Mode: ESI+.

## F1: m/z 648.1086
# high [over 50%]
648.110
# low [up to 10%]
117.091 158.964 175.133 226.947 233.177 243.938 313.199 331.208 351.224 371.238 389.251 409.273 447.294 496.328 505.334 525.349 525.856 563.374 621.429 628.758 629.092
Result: Reads as inorganic or metal-containing ion. A better scan would help confirm this. (p = 0.77). Observed at 11.3 min.

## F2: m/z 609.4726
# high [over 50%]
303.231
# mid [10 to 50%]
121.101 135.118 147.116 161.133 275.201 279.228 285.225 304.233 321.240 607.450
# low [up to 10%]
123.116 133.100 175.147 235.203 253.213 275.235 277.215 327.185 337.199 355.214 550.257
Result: Fragments with one fitting formula: 147.116 C11H15+, 133.100 C10H13+, 123.116 C9H15+, 121.101 C9H13+. Observed at 8.7 min.

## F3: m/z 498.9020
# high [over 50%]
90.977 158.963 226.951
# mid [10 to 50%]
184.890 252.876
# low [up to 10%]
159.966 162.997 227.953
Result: Reads as salt cluster ion (C7H3O10F6Na6+). (p = 0.96). Observed at 12.2 min.

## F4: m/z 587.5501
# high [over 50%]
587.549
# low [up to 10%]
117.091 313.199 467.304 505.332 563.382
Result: Composition C36H72N2NaO2+; not identified further. This ion alone may not settle the call. Observed at 10.6 min.

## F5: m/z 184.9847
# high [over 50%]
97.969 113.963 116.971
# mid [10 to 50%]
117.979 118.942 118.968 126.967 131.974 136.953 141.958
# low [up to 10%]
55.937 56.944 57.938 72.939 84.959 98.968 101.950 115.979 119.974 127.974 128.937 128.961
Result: Reads as inorganic or metal-containing ion. (p = 0.80). Observed at 12.3 min.

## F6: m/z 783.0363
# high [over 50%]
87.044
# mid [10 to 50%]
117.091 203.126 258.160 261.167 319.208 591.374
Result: Fragments with one fitting formula: 117.091 C6H13O2+, 87.044 C4H7O2+. Observed at 10.3 min.

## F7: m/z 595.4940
# high [over 50%]
279.231 [C18H31O2+]
# mid [10 to 50%]
81.071 95.085 [C7H11+] 109.102 121.100 [C9H13+] 123.117 [C9H15+] 135.116 [C10H15+] 137.130 147.116 [C11H15+] 149.132 [C11H17+] 161.130 165.127 [C11H17O+] 179.142 [C12H19O+] 243.212 261.221 [C18H29O+] 263.236 [C18H31O+] 280.234 281.246 [C18H33O2+] 297.240 [C18H33O3+] 592.461 593.470
# low [up to 10%]
262.223
Result: Tentatively the lipid FA 36:3;O4 (C36H66O6, [M+H]+). (p = 0.67). Observed at 9.0 min.

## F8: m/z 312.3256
# high [over 50%]
312.326 [precursor]
# mid [10 to 50%]
88.075 [C4H10NO+]
# low [up to 10%]
310.312
Result: C20H42NO+; most likely C20H41NO as [M+H]+. No structure assigned. (p = 0.82). Observed at 9.2 min.
Possible structures for C20H41NO [M+H]+ (probability): 4-hexadecylmorpholine, CCCCCCCCCCCCCCCCN1CCOCC1: 0.34; not listed: 0.66

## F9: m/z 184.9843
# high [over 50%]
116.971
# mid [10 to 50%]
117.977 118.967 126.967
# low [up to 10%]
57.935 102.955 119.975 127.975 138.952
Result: Reads as inorganic or metal-containing ion. (p = 0.80). Observed at 11.6 min.

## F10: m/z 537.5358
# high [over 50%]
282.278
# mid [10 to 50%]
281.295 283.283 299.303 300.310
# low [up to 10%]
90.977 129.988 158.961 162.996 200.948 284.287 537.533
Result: Formula candidates: C34H69N2O2+ 0.26. Observed at 11.9 min.

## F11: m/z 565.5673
# high [over 50%]
282.279 [C18H36NO+] 310.311 [C20H40NO+]
# mid [10 to 50%]
281.294 [C18H37N2+] 283.282 299.305 [C18H39N2O+] 309.329 311.314 327.334 [C20H43N2O+] 565.565 [precursor]
# low [up to 10%]
90.977 158.962 184.891 190.901 226.947 286.091 300.310 312.315 328.340 562.325 563.377
Result: Likely N-[2-(hexadecanoylamino)ethyl]octadecanamide, CCCCCCCCCCCCCCCCCC(=O)NCCNC(=O)CCCCCCCCCCCCCCC or a close isomer (C36H72N2O2, [M+H]+). (p = 0.73). Observed at 10.6 min.
Possible structures for C36H72N2O2 [M+H]+ (probability): N-[2-(hexadecanoylamino)ethyl]octadecanamide, CCCCCCCCCCCCCCCCCC(=O)NCCNC(=O)CCCCCCCCCCCCCCC: 0.73; not listed: 0.27

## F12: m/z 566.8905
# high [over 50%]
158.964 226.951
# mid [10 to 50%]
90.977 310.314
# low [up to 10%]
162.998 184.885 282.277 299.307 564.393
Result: Reads as inorganic or metal-containing ion. (p = 0.80). Observed at 12.1 min.

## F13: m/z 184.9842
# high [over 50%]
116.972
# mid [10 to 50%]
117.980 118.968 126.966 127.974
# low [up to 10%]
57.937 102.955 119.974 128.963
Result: Reads as inorganic or metal-containing ion. (p = 0.80). Observed at 10.8 min.

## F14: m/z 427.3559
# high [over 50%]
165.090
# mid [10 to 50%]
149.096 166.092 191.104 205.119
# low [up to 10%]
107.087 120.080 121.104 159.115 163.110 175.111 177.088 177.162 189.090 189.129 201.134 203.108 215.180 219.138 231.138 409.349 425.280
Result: Fragments with one fitting formula: 159.115 C12H15+, 149.096 C10H13O+, 120.080 C8H10N+. Formula candidates: C29H47O2+ 0.49. Observed at 8.6 min.

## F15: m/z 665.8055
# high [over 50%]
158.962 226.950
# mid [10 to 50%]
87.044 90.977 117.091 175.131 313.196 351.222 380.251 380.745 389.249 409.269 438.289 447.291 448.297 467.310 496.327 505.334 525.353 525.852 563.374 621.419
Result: Fragments with one fitting formula: 117.091 C6H13O2+, 87.044 C4H7O2+. Observed at 11.6 min.

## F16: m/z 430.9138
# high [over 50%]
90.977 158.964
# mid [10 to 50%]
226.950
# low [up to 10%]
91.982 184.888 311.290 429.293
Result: Reads as salt cluster ion (C6H6O12Na7+). (p = 0.84). Observed at 12.2 min.

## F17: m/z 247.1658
# high [over 50%]
124.086 [C6H10N3+]
# mid [10 to 50%]
107.059 148.086 [C8H10N3+]
# low [up to 10%]
83.060 125.090 149.087 165.114 189.115
Result: Ion formula probably C12H19N6+. (p = 0.74). Observed at 12.3 min.

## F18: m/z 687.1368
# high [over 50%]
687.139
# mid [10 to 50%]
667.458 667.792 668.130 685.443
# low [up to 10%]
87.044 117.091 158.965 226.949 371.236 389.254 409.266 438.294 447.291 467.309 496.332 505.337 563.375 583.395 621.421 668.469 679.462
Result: Fragments with one fitting formula: 117.091 C6H13O2+, 87.044 C4H7O2+. Observed at 11.9 min.

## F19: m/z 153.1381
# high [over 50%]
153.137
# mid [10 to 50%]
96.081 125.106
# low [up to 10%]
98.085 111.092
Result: Composition C9H17N2+; not identified further. A better scan would help confirm this. Observed at 11.7 min.

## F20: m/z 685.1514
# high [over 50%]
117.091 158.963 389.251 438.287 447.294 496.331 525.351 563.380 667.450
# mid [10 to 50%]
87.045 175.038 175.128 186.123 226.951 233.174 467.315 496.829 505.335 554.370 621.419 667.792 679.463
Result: Fragments with one fitting formula: 117.091 C6H13O2+, 87.045 C4H7O2+. Observed at 11.9 min.

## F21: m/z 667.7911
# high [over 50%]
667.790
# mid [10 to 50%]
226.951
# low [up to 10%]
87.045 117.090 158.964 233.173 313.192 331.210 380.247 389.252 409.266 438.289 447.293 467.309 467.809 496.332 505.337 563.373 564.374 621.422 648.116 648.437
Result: Reads as inorganic or metal-containing ion. A better scan would help confirm this. (p = 0.61). Observed at 11.6 min.

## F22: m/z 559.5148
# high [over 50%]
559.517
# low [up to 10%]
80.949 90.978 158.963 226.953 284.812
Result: Reads as inorganic or metal-containing ion. (p = 0.80). Observed at 11.8 min.

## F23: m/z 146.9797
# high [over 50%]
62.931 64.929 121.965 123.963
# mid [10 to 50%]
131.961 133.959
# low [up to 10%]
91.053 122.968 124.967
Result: Reads as inorganic or metal-containing ion. (p = 0.80). Observed at 12.2 min.

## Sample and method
Organism: Mus musculus
Acquired on: maXis
Preparation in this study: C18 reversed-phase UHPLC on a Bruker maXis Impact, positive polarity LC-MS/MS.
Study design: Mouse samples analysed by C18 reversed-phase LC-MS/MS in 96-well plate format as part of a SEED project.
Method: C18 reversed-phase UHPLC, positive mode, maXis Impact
Title: SEED - select analysis files
MassIVE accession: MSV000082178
